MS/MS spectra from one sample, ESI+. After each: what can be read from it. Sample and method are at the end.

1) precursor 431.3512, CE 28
57.0703 (6, C4H9+), 71.0858 (5, C5H11+), 85.1014 (3), 112.8957 (3), 136.0880 (4), 151.0751 (7, C9H11O2+), 164.0830 (37, C10H12O2+•), 165.0545 (3), 165.0907 (100, C10H13O2+), 166.0942 (17), 167.0700 (26, C9H11O3+), 193.0862 (3), 205.1219 (11, C13H17O2+), 207.1013 (4), 431.3500 (27, C28H47O3+ precursor)
Call: Ion formula probably C28H47O3+. This spectrum alone may not be enough to confirm it.

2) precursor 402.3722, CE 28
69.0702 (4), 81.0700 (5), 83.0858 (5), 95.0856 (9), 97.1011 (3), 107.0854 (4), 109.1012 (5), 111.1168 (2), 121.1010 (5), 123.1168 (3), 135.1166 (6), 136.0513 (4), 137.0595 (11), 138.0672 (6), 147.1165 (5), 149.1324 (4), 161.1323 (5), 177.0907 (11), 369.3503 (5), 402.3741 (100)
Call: Small ions: 161.1323 C12H17+, 149.1324 C11H17+, 147.1165 C11H15+, 135.1166 C10H15+, 123.1168 C9H15+, 121.1010 C9H13+, 111.1168 C8H15+, 109.1012 C8H13+, 107.0854 C8H11+, 97.1011 C7H13+, 95.0856 C7H11+, 83.0858 C6H11+, 81.0700 C6H9+, 69.0702 C5H9+.

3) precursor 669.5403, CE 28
106.0498 (68, C3H8NO3+), 145.0605 (100, C5H9N2O3+), 280.2620 (34), 308.2578 (74, C19H34NO2+), 395.2903 (25, C22H39N2O4+), 414.2991 (72), 651.5294 (51, C38H71N2O6+)
Call: Likely CCCCCCCCCCCCCCCC(=O)OC(CCCCCCCC)CCCCCCCC(=O)NCC(=O)NC(CO)C(=O)O or a close isomer (C38H72N2O7, [M+H]+).
Chance of each structure for C38H72N2O7 [M+H]+: CCCCCCCCCCCCCCCC(=O)OC(CCCCCCCC)CCCCCCCC(=O)NCC(=O)NC(CO)C(=O)O (0.23) | CCCCCCCCCCCCCCCCCCCCCCC(=O)OC(CCC)CCCCCC(=O)NCC(=O)NC(CO)C(=O)O (0.05) | CCCCCCCCCCCCCCC(CCCCCCCC(=O)NCC(=O)NC(CO)C(=O)O)OC(=O)CCCCCCCCC (0.03) | other (0.69)

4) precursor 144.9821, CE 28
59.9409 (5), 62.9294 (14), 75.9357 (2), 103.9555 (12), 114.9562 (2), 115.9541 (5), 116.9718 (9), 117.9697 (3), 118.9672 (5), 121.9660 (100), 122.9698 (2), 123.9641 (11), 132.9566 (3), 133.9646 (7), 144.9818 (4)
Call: Reads as inorganic or metal-containing ion.

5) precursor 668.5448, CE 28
67.0545 (78, C5H7+), 69.0702 (51, C5H9+), 81.0701 (100, C6H9+), 83.0857 (40, C6H11+), 93.0700 (46, C7H9+), 95.0856 (84, C7H11+), 97.1011 (33, C7H13+), 107.0855 (38, C8H11+), 109.1012 (63, C8H13+), 121.1011 (42, C9H13+), 135.1167 (39, C10H15+), 261.2206 (37, C18H29O+), 335.2572 (33, C21H35O3+), 337.2724 (34), 339.2888 (95, C21H39O3+), 491.3703 (38), 493.3862 (34), 533.4187 (72), 599.5023 (74), 617.5142 (72)
Call: Ion formula probably C39H74NO7+.

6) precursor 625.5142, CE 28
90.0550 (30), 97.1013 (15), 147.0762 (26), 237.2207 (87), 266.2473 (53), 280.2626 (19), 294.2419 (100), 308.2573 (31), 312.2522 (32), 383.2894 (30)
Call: Ranked ion formulas (unconfirmed): C36H69N2O6+ 0.81. Assuming C36H69N2O6+: main product ions: 383.2894 C21H39N2O4+, 312.2522 C18H34NO3+, 308.2573 C19H34NO2+, 294.2419 C18H32NO2+, 280.2626 C18H34NO+, 266.2473 C17H32NO+, 237.2207 C16H29O+, 147.0762 C5H11N2O3+, 97.1013 C7H13+, 90.0550 C3H8NO2+.

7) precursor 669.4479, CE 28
67.0546 (7, C5H7+), 69.0702 (5, C5H9+), 81.0700 (10, C6H9+), 83.0857 (3, C6H11+), 95.0856 (9, C7H11+), 109.1011 (7, C8H13+), 337.2732 (9, C21H37O3+), 491.3723 (5, C30H51O5+), 617.5105 (6), 669.4474 (100, C37H66O8P+ precursor)
Call: C37H66O8P+; most likely C37H65O8P as [M+H]+. No structure assigned.

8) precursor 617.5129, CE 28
55.0546 (6, C4H7+), 57.0702 (6, C4H9+), 67.0545 (21, C5H7+), 69.0702 (19, C5H9+), 79.0545 (9, C6H7+), 81.0701 (30, C6H9+), 83.0857 (13, C6H11+), 93.0699 (13, C7H9+), 95.0855 (29, C7H11+), 97.1012 (11, C7H13+), 105.0699 (7, C8H9+), 107.0855 (13, C8H11+), 109.1011 (18, C8H13+), 119.0854 (8, C9H11+), 121.1010 (15, C9H13+), 123.1167 (8, C9H15+), 133.1010 (8, C10H13+), 135.1166 (11, C10H15+), 137.1326 (5, C10H17+), 145.1009 (5, C11H13+), 147.1168 (6, C11H15+), 149.1321 (8, C11H17+), 161.1321 (6, C12H17+), 261.2203 (6, C18H29O+), 337.2728 (9, C21H37O3+), 339.2899 (6, C21H39O3+), 599.5031 (11, C39H67O4+), 617.5132 (100, C39H69O5+ precursor)
Call: Ion formula probably C39H69O5+.

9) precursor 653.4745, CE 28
67.0546 (2, C5H7+), 81.0701 (5, C6H9+), 95.0855 (4, C7H11+), 317.2080 (8, C18H30NaO3+), 337.2737 (3, C21H37O3+), 373.2343 (3, C21H34NaO4+), 599.5032 (6), 617.5131 (3), 653.4734 (100, C39H66NaO6+ precursor)
Call: Ion formula probably C39H66NaO6+.

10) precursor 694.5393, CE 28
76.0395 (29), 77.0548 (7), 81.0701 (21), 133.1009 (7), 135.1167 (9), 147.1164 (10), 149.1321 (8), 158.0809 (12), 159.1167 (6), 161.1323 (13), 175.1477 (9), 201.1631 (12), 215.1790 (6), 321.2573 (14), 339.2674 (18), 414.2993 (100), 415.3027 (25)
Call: Ranked ion formulas (unconfirmed): C44H72NO5+ 0.89. Assuming C44H72NO5+: main product ions: 414.2993 C26H40NO3+, 339.2674 C24H35O+, 321.2573 C24H33+, 215.1790 C16H23+, 201.1631 C15H21+, 175.1477 C13H19+, 161.1323 C12H17+, 159.1167 C12H15+, 158.0809 C7H12NO3+, 149.1321 C11H17+, 147.1164 C11H15+, 135.1167 C10H15+, 133.1009 C10H13+, 81.0701 C6H9+.

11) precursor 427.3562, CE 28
57.0702 (14, C4H9+), 69.0701 (18, C5H9+), 71.0858 (21, C5H11+), 81.0701 (8, C6H9+), 83.0858 (6, C6H11+), 95.0855 (5, C7H11+), 97.1012 (7, C7H13+), 111.1166 (5, C8H15+), 121.1010 (11, C9H13+), 139.1114 (20, C9H15O+), 149.0959 (7, C10H13O+), 164.0832 (5), 165.0907 (85, C10H13O2+), 166.0941 (7), 185.1167 (8), 203.1272 (100), 204.1305 (9), 205.1216 (11, C13H17O2+), 315.2519 (10), 427.3555 (34, C29H47O2+ precursor)
Call: Ion formula probably C29H47O2+. This spectrum alone may not be enough to confirm it.
Chance of each structure for C29H46O2 [M+H]+: Stigmast-4-ene-3,6-dione, CCC(CCC(C)C1CCC2C3CC(=O)C4=CC(=O)CCC4(C)C3CCC12C)C(C)C (0.24) | CCC(CCC(C)C1CCC2(C)C1CCC1C2CC(=O)C2=CC(=O)CCC21C)C(C)C (0.04) | other (0.72)

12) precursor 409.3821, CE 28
69.0702 (42, C5H9+), 81.0700 (59, C6H9+), 83.0857 (25, C6H11+), 95.0855 (100, C7H11+), 97.0649 (27), 97.1012 (28, C7H13+), 107.0856 (33, C8H11+), 109.1011 (87, C8H13+), 121.1010 (34, C9H13+), 123.1167 (47, C9H15+), 135.1166 (38, C10H15+), 137.1324 (29, C10H17+), 147.1167 (21, C11H15+), 149.1322 (41, C11H17+), 161.1319 (22, C12H17+), 163.1477 (24, C12H19+), 177.1632 (24, C13H21+), 189.1635 (25, C14H21+), 191.1787 (32, C14H23+), 203.1790 (26, C15H23+), 217.1945 (20, C16H25+), 409.3831 (86, C30H49+ precursor)
Call: Ion formula probably C30H49+. This spectrum alone may not be enough to confirm it.

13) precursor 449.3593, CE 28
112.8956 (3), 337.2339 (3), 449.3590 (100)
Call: The ion is C26H50NaO4+. This ion alone may not settle the call.

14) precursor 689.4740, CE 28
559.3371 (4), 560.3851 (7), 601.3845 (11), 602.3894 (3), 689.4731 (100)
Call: Ion formula probably C39H70KO7+. This ion alone may not settle the call.

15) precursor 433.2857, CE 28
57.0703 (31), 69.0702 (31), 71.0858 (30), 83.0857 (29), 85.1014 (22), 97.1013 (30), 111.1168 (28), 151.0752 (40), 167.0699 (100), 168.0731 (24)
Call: Ranked ion formulas (unconfirmed): C26H42O3P+ 0.22. Small ions: 151.0752 C9H11O2+, 111.1168 C8H15+, 97.1013 C7H13+, 85.1014 C6H13+, 83.0857 C6H11+, 71.0858 C5H11+, 69.0702 C5H9+, 57.0703 C4H9+.
